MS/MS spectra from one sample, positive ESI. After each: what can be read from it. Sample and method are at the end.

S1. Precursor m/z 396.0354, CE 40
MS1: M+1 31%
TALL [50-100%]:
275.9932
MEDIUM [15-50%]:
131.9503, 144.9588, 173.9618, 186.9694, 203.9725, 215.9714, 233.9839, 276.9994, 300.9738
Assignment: Reads as inorganic or metal-containing ion. Retention 3.1 min.

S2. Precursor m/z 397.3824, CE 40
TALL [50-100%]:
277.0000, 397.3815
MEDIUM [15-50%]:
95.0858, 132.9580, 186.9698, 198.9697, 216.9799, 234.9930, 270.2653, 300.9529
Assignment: By mass alone: 95.0858 C7H11+. The spectrum may be mixed. Retention 3.1 min.

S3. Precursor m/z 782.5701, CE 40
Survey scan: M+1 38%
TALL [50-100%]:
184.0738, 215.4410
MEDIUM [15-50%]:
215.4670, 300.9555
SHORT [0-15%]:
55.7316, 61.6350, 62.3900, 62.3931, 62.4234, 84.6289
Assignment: Ion formula C44H81NO8P+; adduct and structure open. Much of the strong signal is not assigned to this ion. Retention 3.1 min.

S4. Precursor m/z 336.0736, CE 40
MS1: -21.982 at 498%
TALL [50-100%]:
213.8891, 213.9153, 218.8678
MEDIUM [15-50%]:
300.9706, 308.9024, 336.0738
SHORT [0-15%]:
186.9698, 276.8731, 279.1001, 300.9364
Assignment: Ion formula C11H15N5NaO4S+; adduct and structure open. This ion alone may not settle the call. Much of the strong signal is not assigned to this ion. Retention 3.1 min.

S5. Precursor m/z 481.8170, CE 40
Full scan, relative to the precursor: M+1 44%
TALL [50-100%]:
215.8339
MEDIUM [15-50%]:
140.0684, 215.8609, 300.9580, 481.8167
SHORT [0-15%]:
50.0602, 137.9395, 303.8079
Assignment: Reads as inorganic or metal-containing ion. Retention 3.1 min.

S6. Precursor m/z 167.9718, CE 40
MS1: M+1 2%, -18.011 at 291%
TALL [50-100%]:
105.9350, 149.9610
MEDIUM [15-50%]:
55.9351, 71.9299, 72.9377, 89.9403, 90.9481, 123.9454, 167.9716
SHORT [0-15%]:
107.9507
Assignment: Reads as inorganic or metal-containing ion. Retention 3.1 min.

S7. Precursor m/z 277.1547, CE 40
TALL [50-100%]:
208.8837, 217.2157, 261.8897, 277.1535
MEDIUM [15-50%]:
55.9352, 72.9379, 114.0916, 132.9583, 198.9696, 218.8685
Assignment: Reads as inorganic or metal-containing ion. The spectrum may be mixed. Retention 3.1 min.

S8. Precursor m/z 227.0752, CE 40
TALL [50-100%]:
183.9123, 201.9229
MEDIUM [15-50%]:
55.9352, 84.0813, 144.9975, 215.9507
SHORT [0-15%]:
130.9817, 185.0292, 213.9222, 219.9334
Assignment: No annotation. The spectrum may be mixed. Retention 3.1 min.

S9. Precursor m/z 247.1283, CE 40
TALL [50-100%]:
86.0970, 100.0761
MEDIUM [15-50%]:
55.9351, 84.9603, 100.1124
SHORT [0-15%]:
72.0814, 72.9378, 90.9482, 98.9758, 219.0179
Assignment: Ranked ion formulas (unconfirmed): C10H19N2O5+, score 0.78. Top candidate: [M+H]+ of C10H18N2O5. If C10H19N2O5+: assigned ions: 100.1124 C6H14N+, 100.0761 C5H10NO+, 86.0970 C5H12N+, 72.0814 C4H10N+. The spectrum may be mixed. Retention 3.1 min.

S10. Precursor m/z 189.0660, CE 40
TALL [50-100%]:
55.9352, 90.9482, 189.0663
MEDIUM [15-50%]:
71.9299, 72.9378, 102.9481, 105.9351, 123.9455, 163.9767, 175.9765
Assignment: No confident match or formula. The spectrum may be mixed. Retention 3.2 min.

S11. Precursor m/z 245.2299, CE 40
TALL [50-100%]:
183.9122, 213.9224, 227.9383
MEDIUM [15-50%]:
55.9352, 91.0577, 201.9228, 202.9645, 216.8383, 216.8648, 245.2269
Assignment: Unassigned. The spectrum may be mixed. Retention 3.2 min.

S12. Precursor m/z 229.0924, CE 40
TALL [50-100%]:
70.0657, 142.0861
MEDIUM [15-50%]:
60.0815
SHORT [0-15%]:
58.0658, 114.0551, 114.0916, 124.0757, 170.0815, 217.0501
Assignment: By mass alone: 114.0551 C5H8NO2+, 70.0657 C4H8N+, 60.0815 C3H10N+, 58.0658 C3H8N+. Often a marker: 70.0657 (proline immonium); isomers are possible. The spectrum may be mixed. Retention 3.2 min.

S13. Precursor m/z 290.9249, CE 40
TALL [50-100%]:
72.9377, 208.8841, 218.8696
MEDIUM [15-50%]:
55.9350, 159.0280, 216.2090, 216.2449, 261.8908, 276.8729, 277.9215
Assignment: Reads as inorganic or metal-containing ion. The spectrum may be mixed. Retention 3.2 min.

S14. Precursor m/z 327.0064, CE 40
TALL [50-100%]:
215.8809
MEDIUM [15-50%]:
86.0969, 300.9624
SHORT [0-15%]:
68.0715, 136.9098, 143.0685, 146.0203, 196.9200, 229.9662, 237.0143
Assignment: Reads as inorganic or metal-containing ion. Retention 3.3 min.

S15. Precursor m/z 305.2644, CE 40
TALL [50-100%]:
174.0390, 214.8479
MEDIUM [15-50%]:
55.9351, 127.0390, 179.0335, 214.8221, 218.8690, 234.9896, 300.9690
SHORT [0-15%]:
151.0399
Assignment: Unknown. The spectrum may be mixed. Retention 3.3 min.

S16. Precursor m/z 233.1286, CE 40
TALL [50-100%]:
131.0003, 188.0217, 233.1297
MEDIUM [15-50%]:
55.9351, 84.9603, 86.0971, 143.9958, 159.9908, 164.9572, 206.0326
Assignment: By mass alone: 86.0971 C5H12N+. Often a marker: 86.0971 (leucine or isoleucine immonium); isomers are possible. The spectrum may be mixed. Retention 3.3 min.

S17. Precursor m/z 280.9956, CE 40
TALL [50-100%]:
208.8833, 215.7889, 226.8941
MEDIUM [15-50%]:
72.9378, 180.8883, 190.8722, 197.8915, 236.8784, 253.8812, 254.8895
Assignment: Reads as inorganic or metal-containing ion. The spectrum may be mixed. Retention 3.3 min.

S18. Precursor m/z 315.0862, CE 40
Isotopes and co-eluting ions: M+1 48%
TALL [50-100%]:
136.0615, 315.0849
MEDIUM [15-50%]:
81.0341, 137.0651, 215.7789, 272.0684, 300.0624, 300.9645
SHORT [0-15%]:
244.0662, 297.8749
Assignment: By mass alone: 81.0341 C5H5O+. Retention 3.3 min.

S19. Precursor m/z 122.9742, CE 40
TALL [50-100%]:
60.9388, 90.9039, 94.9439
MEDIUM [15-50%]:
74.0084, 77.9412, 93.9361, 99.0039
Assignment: Reads as inorganic or metal-containing ion. The spectrum may be mixed. Retention 3.3 min.

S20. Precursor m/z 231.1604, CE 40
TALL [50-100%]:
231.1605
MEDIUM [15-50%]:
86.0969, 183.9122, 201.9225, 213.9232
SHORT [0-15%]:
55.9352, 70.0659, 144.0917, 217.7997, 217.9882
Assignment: By mass alone: 86.0969 C5H12N+, 70.0659 C4H8N+. Often a marker: 86.0969 (leucine or isoleucine immonium), 70.0659 (proline immonium); isomers are possible. The spectrum may be mixed. Retention 3.3 min.

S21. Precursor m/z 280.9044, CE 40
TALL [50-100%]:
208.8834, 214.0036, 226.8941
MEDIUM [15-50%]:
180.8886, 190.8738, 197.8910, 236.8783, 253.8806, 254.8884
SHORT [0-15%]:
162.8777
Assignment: Reads as inorganic or metal-containing ion. The spectrum may be mixed. Retention 3.3 min.

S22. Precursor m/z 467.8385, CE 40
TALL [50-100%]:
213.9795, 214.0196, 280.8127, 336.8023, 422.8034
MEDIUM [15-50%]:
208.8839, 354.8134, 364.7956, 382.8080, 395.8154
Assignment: Reads as inorganic or metal-containing ion. The spectrum may be mixed. Retention 3.3 min.

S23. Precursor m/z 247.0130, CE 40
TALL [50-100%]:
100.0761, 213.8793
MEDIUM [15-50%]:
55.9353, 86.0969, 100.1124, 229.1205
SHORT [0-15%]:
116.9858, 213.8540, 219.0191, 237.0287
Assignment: Not annotated. The spectrum may be mixed. Retention 3.4 min.

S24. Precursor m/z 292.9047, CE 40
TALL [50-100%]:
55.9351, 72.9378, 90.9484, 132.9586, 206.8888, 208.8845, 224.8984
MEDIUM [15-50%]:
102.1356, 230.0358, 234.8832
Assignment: Reads as inorganic or metal-containing ion. The spectrum may be mixed. Retention 3.4 min.

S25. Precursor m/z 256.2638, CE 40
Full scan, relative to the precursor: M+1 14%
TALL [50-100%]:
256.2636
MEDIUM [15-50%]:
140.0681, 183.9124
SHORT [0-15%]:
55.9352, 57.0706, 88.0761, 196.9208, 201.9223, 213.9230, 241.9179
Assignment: Likely formula C16H33NO ([M+H]+, ion C16H34NO+). Retention 3.4 min.

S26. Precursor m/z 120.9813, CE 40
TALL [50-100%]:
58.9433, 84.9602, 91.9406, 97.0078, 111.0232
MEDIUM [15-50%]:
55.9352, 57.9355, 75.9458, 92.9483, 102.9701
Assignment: Reads as inorganic or metal-containing ion. The spectrum may be mixed. Retention 3.4 min.

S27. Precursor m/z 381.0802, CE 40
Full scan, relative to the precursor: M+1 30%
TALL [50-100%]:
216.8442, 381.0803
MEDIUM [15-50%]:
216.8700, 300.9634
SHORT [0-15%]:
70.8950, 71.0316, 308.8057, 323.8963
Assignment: Reads as inorganic or metal-containing ion. Retention 3.4 min.

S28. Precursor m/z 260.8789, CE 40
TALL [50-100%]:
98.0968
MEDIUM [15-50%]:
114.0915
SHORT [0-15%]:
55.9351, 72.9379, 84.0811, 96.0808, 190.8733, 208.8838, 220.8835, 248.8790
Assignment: Unknown. The spectrum may be mixed. Retention 3.4 min.

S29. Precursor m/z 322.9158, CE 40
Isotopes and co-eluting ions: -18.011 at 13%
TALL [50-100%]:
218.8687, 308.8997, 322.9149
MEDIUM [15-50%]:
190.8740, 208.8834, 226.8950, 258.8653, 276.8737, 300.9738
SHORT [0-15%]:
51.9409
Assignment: Reads as inorganic or metal-containing ion. Retention 3.4 min.

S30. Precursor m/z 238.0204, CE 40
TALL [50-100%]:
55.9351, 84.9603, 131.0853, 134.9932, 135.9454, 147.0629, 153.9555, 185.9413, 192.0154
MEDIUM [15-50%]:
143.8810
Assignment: Reads as inorganic or metal-containing ion. The spectrum may be mixed. Retention 3.4 min.

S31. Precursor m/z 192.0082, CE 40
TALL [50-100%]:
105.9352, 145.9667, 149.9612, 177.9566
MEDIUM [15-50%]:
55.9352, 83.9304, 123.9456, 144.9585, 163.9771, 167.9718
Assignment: Reads as inorganic or metal-containing ion. The spectrum may be mixed. Retention 3.4 min.

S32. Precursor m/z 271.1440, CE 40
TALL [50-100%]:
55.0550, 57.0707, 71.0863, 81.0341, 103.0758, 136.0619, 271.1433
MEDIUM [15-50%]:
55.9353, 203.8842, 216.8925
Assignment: Ion formula probably C16H19N2O2+. This spectrum alone may not be enough to confirm it. The spectrum may be mixed. Retention 3.4 min.

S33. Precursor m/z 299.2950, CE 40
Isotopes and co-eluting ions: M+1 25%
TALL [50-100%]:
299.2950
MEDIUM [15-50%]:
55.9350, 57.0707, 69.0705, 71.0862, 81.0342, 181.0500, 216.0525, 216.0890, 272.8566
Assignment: Likely formula C19H38O2 ([M+H]+, ion C19H39O2+). Retention 3.5 min.

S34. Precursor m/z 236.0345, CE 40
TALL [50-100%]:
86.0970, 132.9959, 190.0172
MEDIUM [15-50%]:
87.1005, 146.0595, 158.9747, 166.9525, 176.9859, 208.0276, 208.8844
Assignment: Likely iron adduct ion: FeC8H15NO2Na+. The spectrum may be mixed. Retention 3.5 min.

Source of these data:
Sample origin: Triticum aestivum
MS platform: Thermo Q Exactive HF-X Orbitrap
This injection: method: positive polarity, C18; strain: Zhengmai 7698; material: grain; extract: 80% methanol; chromatography: Reversed phase; Thermo Hypersil GOLD C18 (100 x 2.1mm, 1.9um); sample source: wheat grains
Data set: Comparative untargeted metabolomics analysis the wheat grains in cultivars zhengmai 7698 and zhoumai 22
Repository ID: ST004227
